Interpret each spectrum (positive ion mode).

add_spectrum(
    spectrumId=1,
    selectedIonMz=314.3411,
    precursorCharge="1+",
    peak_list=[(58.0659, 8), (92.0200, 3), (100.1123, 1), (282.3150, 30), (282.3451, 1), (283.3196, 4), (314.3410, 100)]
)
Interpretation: The ion is C20H44NO+. RT = 872 s

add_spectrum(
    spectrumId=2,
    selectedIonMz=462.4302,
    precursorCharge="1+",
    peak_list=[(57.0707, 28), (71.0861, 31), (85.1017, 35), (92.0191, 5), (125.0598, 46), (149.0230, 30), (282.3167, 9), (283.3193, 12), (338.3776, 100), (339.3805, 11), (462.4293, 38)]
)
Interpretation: Low-mass fragments fit 125.0598 C7H9O2+, 85.1017 C6H13+, 71.0861 C5H11+. No confident formula. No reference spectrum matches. RT = 869 s

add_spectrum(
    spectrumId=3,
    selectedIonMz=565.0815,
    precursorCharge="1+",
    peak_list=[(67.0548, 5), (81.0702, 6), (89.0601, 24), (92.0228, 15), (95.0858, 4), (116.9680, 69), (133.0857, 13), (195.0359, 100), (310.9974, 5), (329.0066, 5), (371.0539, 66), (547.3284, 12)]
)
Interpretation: Low-mass fragments fit 133.0857 C6H13O3+, 89.0601 C4H9O2+, 81.0702 C6H9+, 67.0548 C5H7+. Commonly read as 89.0601 (polyethylene glycol unit), though other structures fit. No confident formula. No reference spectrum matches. RT = 870 s

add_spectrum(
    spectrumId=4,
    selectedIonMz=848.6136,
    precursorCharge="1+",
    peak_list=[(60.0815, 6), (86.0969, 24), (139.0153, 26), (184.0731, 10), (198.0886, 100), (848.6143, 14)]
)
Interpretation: Best ion formula, uncertain: C49H87NO8P+. A better scan would help confirm this. Confidence 0.72. RT = 873 s.
Assigned peaks: m/z 60.0815 C3H10N+ | m/z 86.0969 C5H12N+ | m/z 139.0153 C3H8O4P+ | m/z 184.0731 C5H15NO4P+ | m/z 198.0886 C6H17NO4P+ | m/z 848.6143 C49H87NO8P+ precursor

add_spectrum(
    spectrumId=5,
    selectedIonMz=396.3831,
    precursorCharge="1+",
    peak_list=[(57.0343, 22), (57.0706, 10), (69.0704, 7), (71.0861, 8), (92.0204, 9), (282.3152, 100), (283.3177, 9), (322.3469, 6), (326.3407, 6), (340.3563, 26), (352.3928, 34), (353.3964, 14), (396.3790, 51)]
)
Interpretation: Low-mass fragments fit 71.0861 C5H11+, 69.0704 C5H9+. No confident formula. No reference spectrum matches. RT = 876 s

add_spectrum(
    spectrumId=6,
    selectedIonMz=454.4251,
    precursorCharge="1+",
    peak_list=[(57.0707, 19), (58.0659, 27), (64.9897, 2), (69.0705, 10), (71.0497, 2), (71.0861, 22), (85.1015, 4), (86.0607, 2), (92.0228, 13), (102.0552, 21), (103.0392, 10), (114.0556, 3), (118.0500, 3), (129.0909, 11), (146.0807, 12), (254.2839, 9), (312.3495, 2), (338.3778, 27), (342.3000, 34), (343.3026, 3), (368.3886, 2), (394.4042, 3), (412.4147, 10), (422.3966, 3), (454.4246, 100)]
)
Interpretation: Best ion formula, uncertain: C28H56NO3+. Confidence 0.59. RT = 871 s.
Assigned peaks: m/z 57.0707 C4H9+ | m/z 58.0659 C3H8N+ | m/z 69.0705 C5H9+ | m/z 71.0497 C4H7O+ | m/z 71.0861 C5H11+ | m/z 85.1015 C6H13+ | m/z 86.0607 C4H8NO+ | m/z 102.0552 C4H8NO2+ | m/z 103.0392 C4H7O3+ | m/z 114.0556 C5H8NO2+ | m/z 118.0500 C4H8NO3+ | m/z 129.0909 C7H13O2+ | m/z 146.0807 C6H12NO3+ | m/z 254.2839 C17H36N+ | m/z 338.3778 C23H48N+ | m/z 342.3000 C20H40NO3+ | m/z 368.3886 C24H50NO+ loss of C4H6O2 | m/z 394.4042 C26H52NO+ loss of C2H4O2 | m/z 412.4147 C26H54NO2+ loss of C2H2O | m/z 454.4246 C28H56NO3+ precursor

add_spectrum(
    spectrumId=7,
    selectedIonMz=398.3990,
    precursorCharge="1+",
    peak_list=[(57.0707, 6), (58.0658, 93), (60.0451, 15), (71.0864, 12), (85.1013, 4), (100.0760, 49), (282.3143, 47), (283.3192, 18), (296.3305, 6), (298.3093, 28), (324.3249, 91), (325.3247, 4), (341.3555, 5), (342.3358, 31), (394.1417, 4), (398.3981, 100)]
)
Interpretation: The ion is C25H52NO2+. RT = 874 s

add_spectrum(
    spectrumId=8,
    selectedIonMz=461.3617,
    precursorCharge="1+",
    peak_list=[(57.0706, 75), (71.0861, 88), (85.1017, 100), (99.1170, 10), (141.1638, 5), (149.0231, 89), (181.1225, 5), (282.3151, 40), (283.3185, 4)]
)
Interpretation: [M+H]+ of C29H48O4; a weak lead is CC(C)CCCCCCCCOC(=O)c1ccccc1C(=O)OCCCCCCCC(C)C or something close to it. Class: Benzene and substituted derivatives. Confidence 0.51. RT = 877 s.
Ranked candidates for C29H48O4 [M+H]+: CC(C)CCCCCCCCOC(=O)c1ccccc1C(=O)OCCCCCCCC(C)C 0.16 | 1-O-decyl 2-O-undecyl benzene-1,2-dicarboxylate, CCCCCCCCCCCOC(=O)c1ccccc1C(=O)OCCCCCCCCCC 0.08 | CC(C)CCCCCCCCCCOC(=O)c1ccccc1C(=O)OCCCCCC(C)C 0.05 | 1-O-decyl 2-O-(9-methyldecyl) benzene-1,2-dicarboxylate, CCCCCCCCCCOC(=O)c1ccccc1C(=O)OCCCCCCCCC(C)C 0.04 | 2-O-(8-methylnonyl) 1-O-undecyl benzene-1,2-dicarboxylate, CCCCCCCCCCCOC(=O)c1ccccc1C(=O)OCCCCCCCC(C)C 0.03 | other 0.64
Assigned peaks: m/z 57.0706 C4H9+ | m/z 71.0861 C5H11+ | m/z 85.1017 C6H13+ | m/z 99.1170 C7H15+ | m/z 141.1638 C10H21+ | m/z 149.0231 C8H5O3+ | m/z 181.1225 C11H17O2+

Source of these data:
Species: Homo sapiens
MS platform: Q-Exactive MS
Study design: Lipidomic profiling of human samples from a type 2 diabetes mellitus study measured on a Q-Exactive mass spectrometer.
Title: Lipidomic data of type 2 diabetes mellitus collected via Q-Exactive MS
